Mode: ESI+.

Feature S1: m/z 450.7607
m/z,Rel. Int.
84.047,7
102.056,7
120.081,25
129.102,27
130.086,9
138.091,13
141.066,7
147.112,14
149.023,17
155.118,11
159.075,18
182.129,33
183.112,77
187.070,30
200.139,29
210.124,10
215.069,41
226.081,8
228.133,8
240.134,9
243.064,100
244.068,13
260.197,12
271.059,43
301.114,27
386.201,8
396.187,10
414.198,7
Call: By mass alone: 147.112 C6H15N2O2+, 141.066 C6H9N2O2+, 102.056 C4H8NO2+. Formula: undetermined. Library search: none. Observed at 4.6 min.

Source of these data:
Organism: Solanum tuberosum
Acquired on: maXis Impact
Preparation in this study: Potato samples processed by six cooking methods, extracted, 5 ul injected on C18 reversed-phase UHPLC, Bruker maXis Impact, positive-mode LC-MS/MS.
Treatment: Baked
Material: potato tuber
Strain: All Red
Flesh color: Red
Method: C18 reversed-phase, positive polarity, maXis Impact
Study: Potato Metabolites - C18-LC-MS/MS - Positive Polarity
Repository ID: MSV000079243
